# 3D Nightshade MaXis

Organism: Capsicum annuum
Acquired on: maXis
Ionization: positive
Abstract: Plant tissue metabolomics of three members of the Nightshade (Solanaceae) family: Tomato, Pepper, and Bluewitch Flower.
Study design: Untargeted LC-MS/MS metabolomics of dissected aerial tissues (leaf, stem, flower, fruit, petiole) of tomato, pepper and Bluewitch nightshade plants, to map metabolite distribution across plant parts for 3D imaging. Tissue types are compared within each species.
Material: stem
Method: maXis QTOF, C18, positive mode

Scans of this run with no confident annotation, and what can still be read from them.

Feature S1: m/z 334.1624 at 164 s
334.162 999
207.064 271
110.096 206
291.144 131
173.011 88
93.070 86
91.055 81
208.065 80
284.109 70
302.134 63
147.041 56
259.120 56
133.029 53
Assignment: Small ions: 93.070 C7H9+, 91.055 C7H7+. Possible markers: 91.055 (benzyl or tropylium).

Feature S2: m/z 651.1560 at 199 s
271.058 999 <C15H11O5+>
272.061 243
207.062 166
175.036 83
648.303 44
124.110 44
147.044 38
329.059 28
Assignment: [M+H]+ of C29H30O17; a weak lead is Malonylapiin, O=C(O)CC(=O)OCC1OC(Oc2cc(O)c3c(=O)cc(-c4ccc(O)cc4)oc3c2)C(OC2OCC(O)(CO)C2O)C(O)C1O or something close to it. Class: Flavonoids.
Structure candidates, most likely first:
- Malonylapiin, O=C(O)CC(=O)OCC1OC(Oc2cc(O)c3c(=O)cc(-c4ccc(O)cc4)oc3c2)C(OC2OCC(O)(CO)C2O)C(O)C1O as [M+H]+ 24%
- O=C(O)CC(=O)OCC1OC(Oc2cc3c(O)cc(O)cc3[o+]c2-c2ccc(O)cc2)C(OC2OCC(O)C(O)C2O)C(O)C1O as [M]+ 6%
- not listed 70%

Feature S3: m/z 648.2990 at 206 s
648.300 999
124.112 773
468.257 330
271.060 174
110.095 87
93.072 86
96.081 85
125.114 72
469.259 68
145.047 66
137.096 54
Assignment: Small ions: 124.112 C8H14N+, 96.081 C6H10N+.

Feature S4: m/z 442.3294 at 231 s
442.329 999 <C28H44NO3+ precursor>
124.111 175 <C8H14N+>
142.121 140 <C8H16NO+>
239.148 87
238.140 66
125.117 44
Assignment: Tentative composition C28H44NO3+.

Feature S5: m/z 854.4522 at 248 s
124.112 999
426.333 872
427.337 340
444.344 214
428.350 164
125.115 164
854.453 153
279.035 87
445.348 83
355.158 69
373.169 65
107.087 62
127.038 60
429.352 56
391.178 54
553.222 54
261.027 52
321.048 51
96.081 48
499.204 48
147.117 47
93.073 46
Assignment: Small ions: 124.112 C8H14N+, 107.087 C8H11+.
